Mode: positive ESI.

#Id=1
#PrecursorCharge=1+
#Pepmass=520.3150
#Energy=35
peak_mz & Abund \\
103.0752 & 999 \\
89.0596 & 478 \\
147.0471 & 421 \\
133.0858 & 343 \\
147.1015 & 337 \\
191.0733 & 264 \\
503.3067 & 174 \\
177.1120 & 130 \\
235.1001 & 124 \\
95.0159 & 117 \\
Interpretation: Small ions: 147.1015 C7H15O3+, 103.0752 C5H11O2+, 89.0596 C4H9O2+. Possible markers: 89.0596 (polyethylene glycol unit). No confident formula. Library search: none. Eluted at 1.8 min.

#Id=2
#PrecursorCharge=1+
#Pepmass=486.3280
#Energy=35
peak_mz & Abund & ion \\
103.0752 & 999 & C5H11O2+ \\
486.3278 & 523 & C22H48NO10+ (precursor) \\
87.0439 & 468 & C4H7O2+ \\
147.1015 & 380 & C7H15O3+ \\
129.0908 & 319 & C7H13O2+ \\
133.0858 & 205 &  \\
173.1171 & 188 & C9H17O3+ \\
89.0596 & 186 & C4H9O2+ \\
85.0646 & 134 & C5H9O+ \\
73.0647 & 83 & C4H9O+ \\
Interpretation: Tentatively C=CCOCCOCCOCCOCCOCCOCCOCCOCCOCCOC (C22H44O10, [M+NH4]+). Likely class: Organooxygen compounds. Eluted at 1.8 min.
Chance of each structure for C22H44O10 [M+NH4]+: C=CCOCCOCCOCCOCCOCCOCCOCCOCCOCCOC (0.60); not listed (0.40)

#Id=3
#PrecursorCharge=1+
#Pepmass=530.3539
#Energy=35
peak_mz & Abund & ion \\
103.0752 & 999 & C5H11O2+ \\
530.3541 & 699 & C24H52NO11+ (precursor) \\
87.0439 & 485 & C4H7O2+ \\
147.1013 & 329 & C7H15O3+ \\
89.0596 & 320 & C4H9O2+ \\
129.0908 & 310 & C7H13O2+ \\
133.0859 & 174 &  \\
173.1171 & 161 & C9H17O3+ \\
85.0647 & 155 & C5H9O+ \\
160.1082 & 93 &  \\
Interpretation: Tentatively C=CCOCCOCCOCCOCCOCCOCCOCCOCCOCCOCCOC (C24H48O11, [M+NH4]+). Eluted at 1.8 min.
Chance of each structure for C24H48O11 [M+NH4]+: C=CCOCCOCCOCCOCCOCCOCCOCCOCCOCCOCCOC (0.50); C=COCCCOCCOCCOCCOCCOCCOCCOCCOCCOCCOC (0.03); not listed (0.47)

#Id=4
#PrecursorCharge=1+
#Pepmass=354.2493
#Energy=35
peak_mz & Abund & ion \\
103.0752 & 999 & C5H11O2+ \\
87.0439 & 403 & C4H7O2+ \\
147.1015 & 253 & C7H15O3+ \\
129.0909 & 212 & C7H13O2+ \\
89.0596 & 181 & C4H9O2+ \\
85.0647 & 151 & C5H9O+ \\
133.0858 & 110 &  \\
70.0650 & 86 &  \\
173.1172 & 86 & C9H17O3+ \\
354.2494 & 61 & C16H36NO7+ (precursor) \\
Interpretation: Ion C16H36NO7+, likely [M+NH4]+ of C16H32O7; structure open. Likely class: Organooxygen compounds. Eluted at 1.8 min.

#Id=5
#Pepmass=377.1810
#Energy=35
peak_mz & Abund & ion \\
377.1806 & 999 & C16H26N4NaO5+ (precursor) \\
89.0596 & 123 & C4H9O2+ \\
278.1106 & 92 & C11H17N3NaO4+ (C5H9NO lost) \\
70.0650 & 91 & C4H8N+ \\
71.0854 & 82 & C5H11+ \\
120.0809 & 81 & C8H10N+ \\
195.1231 & 76 &  \\
221.1278 & 59 & C12H17N2O2+ \\
250.1540 & 53 & C13H20N3O2+ \\
317.1576 & 52 & C14H22N4NaO3+ (C2H4O2 lost) \\
Interpretation: Tentative composition C16H26N4NaO5+. This scan alone may not settle the call. Eluted at 1.8 min.

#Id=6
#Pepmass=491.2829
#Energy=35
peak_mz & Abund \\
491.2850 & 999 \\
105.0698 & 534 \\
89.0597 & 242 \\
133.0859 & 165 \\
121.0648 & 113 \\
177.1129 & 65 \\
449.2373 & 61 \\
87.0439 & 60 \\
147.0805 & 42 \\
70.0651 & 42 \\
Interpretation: Small ions: 121.0648 C8H9O+, 105.0698 C8H9+, 89.0597 C4H9O2+, 87.0439 C4H7O2+, 70.0651 C4H8N+. Possible markers: 89.0597 (polyethylene glycol unit). No confident formula. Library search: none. The spectrum may be mixed. Eluted at 1.8 min.

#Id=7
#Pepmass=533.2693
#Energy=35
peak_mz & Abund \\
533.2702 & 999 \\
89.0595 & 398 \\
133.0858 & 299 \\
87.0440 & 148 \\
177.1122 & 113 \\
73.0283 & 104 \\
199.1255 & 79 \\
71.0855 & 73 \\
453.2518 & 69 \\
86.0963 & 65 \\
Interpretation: Small ions: 89.0595 C4H9O2+, 87.0440 C4H7O2+, 86.0963 C5H12N+, 73.0283 C3H5O2+, 71.0855 C5H11+. Possible markers: 89.0595 (polyethylene glycol unit), 86.0963 (leucine or isoleucine immonium). No confident formula. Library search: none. The spectrum may be mixed. Eluted at 1.8 min.

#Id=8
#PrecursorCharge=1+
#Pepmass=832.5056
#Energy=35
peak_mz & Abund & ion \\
105.0697 & 999 & C8H9+ \\
133.0858 & 969 &  \\
89.0596 & 772 & C4H9O2+ \\
121.0646 & 640 & C8H9O+ \\
832.5027 & 460 & C42H74NO15+ (precursor) \\
269.1536 & 423 & C18H21O2+ \\
177.1121 & 335 & C8H17O4+ \\
815.4779 & 216 & C42H71O15+ (NH3 lost) \\
147.0804 & 169 & C10H11O+ \\
131.0853 & 162 & C10H11+ \\
Interpretation: Ion C42H74NO15+, likely [M+NH4]+ of C42H70O15; structure open. Eluted at 1.8 min.

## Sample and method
Organism: Homo sapiens
Mass spectrometer: Obitrap ID-X Tribrid
Study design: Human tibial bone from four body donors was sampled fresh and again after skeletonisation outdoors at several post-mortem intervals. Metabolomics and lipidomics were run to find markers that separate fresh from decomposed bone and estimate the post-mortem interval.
Time: 2-10 days (fresh, pre-placement)
Material: tibial bone
Clinical group: deceased body donor
Method: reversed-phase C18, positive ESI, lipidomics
Decomposition stage: Fresh
Study: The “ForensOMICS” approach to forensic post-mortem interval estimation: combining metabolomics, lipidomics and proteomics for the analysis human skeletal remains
